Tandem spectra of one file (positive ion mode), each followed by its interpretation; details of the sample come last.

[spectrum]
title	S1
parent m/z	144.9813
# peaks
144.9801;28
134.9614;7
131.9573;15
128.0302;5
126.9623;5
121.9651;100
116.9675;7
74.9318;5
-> Tentative composition C5H2N2NaS+. A better scan would help confirm this. Some main peaks are unassigned, so the spectrum may be mixed. Observed at 428 s.

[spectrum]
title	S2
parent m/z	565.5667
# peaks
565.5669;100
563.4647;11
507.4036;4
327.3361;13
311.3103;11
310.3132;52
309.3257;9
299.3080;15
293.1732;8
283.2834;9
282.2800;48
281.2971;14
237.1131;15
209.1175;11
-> Tentative composition C36H73N2O2+. Observed at 444 s.

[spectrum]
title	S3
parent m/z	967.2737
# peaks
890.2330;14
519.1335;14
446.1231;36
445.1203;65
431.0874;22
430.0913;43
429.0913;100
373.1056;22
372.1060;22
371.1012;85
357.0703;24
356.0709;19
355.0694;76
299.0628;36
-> Likely siloxane background ion. Observed at 437 s.

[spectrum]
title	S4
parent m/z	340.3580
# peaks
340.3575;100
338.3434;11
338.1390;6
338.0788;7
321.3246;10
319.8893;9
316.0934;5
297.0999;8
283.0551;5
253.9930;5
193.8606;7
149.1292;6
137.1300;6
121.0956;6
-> Tentative composition C22H46NO+. A better scan would help confirm this. Observed at 380 s.

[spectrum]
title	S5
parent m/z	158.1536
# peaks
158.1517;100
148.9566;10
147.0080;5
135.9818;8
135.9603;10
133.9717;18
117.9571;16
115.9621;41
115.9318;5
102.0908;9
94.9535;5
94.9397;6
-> Likely inorganic or metal-containing ion. Observed at 437 s.

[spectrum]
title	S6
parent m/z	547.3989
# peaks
547.4066;3
467.9786;2
436.2741;4
431.2610;4
424.2580;2
324.1567;7
323.1504;27 C17H23O6+
307.1629;3
306.1417;21
305.1826;4
305.1396;100 C17H21O5+
211.0271;3
193.0123;27 C9H5O5+
113.1289;8
-> Likely formula C33H54O6 ([M+H]+, ion C33H55O6+). Class: Benzene and substituted derivatives. Observed at 430 s.
Structure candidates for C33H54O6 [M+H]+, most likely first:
Tris(2-ethylhexyl)trimellitate, CCCCC(CC)COC(=O)c1ccc(C(=O)OCC(CC)CCCC)c(C(=O)OCC(CC)CCCC)c1, p=0.30
trioctyl benzene-1,2,4-tricarboxylate, CCCCCCCCOC(=O)c1ccc(C(=O)OCCCCCCCC)c(C(=O)OCCCCCCCC)c1, p=0.14
tris(6-methylheptyl) benzene-1,2,4-tricarboxylate, CC(C)CCCCCOC(=O)c1ccc(C(=O)OCCCCCC(C)C)c(C(=O)OCCCCCC(C)C)c1, p=0.09
trioctan-2-yl benzene-1,2,4-tricarboxylate, CCCCCCC(C)OC(=O)c1ccc(C(=O)OC(C)CCCCCC)c(C(=O)OC(C)CCCCCC)c1, p=0.04
something else, p=0.43

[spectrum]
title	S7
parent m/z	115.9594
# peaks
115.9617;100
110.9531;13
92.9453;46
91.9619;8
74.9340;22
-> Likely inorganic or metal-containing ion. Observed at 404 s.

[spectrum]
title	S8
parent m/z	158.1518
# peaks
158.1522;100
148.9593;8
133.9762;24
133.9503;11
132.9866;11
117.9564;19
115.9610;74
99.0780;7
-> Likely inorganic or metal-containing ion. Observed at 436 s.

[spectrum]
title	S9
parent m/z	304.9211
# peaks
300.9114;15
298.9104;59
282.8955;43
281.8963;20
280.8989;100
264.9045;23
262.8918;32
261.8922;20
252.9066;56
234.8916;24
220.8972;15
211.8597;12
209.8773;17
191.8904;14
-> Tentative composition C6H7Cl2N2O4S2+. A better scan would help confirm this. Observed at 434 s.

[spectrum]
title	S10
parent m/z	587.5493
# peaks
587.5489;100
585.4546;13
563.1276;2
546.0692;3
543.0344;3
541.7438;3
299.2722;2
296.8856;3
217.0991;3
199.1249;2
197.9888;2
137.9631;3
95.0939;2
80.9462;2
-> The ion is C36H72N2NaO2+. Another ion of the same compound would help confirm this. Observed at 443 s.

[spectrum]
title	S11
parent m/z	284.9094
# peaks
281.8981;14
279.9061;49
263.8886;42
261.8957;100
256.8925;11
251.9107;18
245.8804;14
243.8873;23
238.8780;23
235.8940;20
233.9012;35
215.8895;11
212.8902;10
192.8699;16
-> Likely inorganic or metal-containing ion. Observed at 430 s.

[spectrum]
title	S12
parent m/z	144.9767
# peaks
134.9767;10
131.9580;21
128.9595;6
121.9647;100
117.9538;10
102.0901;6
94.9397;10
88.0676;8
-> Likely inorganic or metal-containing ion. Observed at 422 s.

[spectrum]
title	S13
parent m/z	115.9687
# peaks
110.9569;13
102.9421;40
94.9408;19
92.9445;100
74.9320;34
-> Likely inorganic or metal-containing ion. Observed at 433 s.

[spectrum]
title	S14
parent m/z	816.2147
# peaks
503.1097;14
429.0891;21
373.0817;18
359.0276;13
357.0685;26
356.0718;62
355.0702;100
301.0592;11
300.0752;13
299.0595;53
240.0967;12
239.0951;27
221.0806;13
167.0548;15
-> Likely siloxane background ion. A better scan would help confirm this. Observed at 410 s.

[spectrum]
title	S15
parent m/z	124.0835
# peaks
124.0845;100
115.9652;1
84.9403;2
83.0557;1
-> Likely inorganic or metal-containing ion. A better scan would help confirm this. Observed at 441 s.

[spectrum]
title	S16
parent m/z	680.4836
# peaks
678.3080;10
677.4462;8
665.4680;16
664.4593;57
663.4575;100 C42H64O4P+ loss of NH3
647.5463;8
608.3950;20
607.3843;15 C38H56O4P+ loss of C4H11N
552.3388;9
551.3292;35 C34H48O4P+ loss of C8H19N
495.2644;28 C30H40O4P+ loss of C12H27N
337.1075;9
290.8294;7
205.1073;8
-> Likely Tris(2,4-di-tert-butylphenyl)phosphate, CC(C)(C)c1ccc(OP(=O)(Oc2ccc(C(C)(C)C)cc2C(C)(C)C)Oc2ccc(C(C)(C)C)cc2C(C)(C)C)c(C(C)(C)C)c1 (C42H63O4P, [M+NH4]+). A better scan would help confirm this. Observed at 380 s.
Structure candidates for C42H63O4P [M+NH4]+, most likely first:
Tris(2,4-di-tert-butylphenyl)phosphate, CC(C)(C)c1ccc(OP(=O)(Oc2ccc(C(C)(C)C)cc2C(C)(C)C)Oc2ccc(C(C)(C)C)cc2C(C)(C)C)c(C(C)(C)C)c1, p=0.71
something else, p=0.29

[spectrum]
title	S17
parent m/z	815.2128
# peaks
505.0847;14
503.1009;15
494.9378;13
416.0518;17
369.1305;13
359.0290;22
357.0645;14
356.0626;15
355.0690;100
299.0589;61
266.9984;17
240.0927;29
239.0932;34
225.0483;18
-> Likely siloxane background ion. A better scan would help confirm this. Observed at 408 s.

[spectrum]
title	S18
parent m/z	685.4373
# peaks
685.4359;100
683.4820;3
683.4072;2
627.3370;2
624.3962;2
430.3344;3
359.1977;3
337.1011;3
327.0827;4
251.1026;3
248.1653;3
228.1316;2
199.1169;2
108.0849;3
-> The ion is C42H63NaO4P+. Another ion of the same compound would help confirm this. Observed at 378 s.

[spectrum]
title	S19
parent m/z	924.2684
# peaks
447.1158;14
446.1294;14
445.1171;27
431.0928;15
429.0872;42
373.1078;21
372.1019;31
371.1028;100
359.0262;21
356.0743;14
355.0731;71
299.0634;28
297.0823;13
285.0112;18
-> Likely siloxane background ion. A better scan would help confirm this. Observed at 438 s.

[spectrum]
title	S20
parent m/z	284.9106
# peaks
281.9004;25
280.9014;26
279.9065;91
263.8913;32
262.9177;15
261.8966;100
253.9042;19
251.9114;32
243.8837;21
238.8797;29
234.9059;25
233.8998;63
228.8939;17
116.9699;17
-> Likely inorganic or metal-containing ion. Observed at 399 s.

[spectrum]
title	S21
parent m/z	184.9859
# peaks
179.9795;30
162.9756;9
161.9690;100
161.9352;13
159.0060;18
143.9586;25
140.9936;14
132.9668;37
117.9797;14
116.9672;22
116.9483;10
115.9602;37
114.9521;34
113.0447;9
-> Likely inorganic or metal-containing ion. Observed at 418 s.

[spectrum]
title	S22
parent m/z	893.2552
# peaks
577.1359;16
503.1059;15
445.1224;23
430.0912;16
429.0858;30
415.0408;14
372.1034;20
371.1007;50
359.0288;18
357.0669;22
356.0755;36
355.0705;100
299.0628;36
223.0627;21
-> Likely siloxane background ion. A better scan would help confirm this. Observed at 409 s.

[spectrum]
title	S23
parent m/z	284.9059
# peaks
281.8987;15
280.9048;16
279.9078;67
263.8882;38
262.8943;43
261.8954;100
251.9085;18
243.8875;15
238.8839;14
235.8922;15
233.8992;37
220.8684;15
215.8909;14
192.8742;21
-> Likely inorganic or metal-containing ion. Observed at 421 s.

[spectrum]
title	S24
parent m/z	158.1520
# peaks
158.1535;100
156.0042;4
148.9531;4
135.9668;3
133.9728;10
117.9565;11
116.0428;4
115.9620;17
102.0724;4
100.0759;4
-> Tentative composition C9H20NO+. Observed at 403 s.

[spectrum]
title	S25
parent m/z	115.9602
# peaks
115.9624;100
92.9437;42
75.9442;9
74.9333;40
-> Likely inorganic or metal-containing ion. Observed at 376 s.

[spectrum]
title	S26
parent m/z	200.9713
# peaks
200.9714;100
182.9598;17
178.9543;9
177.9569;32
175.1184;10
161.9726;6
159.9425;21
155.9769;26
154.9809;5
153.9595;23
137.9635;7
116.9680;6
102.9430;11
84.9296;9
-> Likely inorganic or metal-containing ion. A better scan would help confirm this. Observed at 445 s.

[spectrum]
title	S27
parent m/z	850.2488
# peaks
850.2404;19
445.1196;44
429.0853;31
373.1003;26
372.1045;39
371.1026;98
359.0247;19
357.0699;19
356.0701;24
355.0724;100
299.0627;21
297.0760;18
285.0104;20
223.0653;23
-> Likely siloxane background ion. A better scan would help confirm this. Observed at 410 s.

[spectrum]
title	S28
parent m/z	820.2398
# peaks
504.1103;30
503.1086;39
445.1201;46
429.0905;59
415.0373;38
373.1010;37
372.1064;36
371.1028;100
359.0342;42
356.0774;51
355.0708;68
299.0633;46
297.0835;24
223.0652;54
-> Likely siloxane background ion. A better scan would help confirm this. Observed at 385 s.

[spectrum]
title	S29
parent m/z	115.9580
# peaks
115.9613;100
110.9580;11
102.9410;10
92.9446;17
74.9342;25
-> Likely inorganic or metal-containing ion. Observed at 390 s.

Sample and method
Organism or sample type: Homo sapiens
Acquired on: maXis
Study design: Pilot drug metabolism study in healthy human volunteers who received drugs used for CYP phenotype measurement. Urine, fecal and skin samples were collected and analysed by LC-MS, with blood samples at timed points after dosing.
Run type: standard
Project: DrugMetabolism
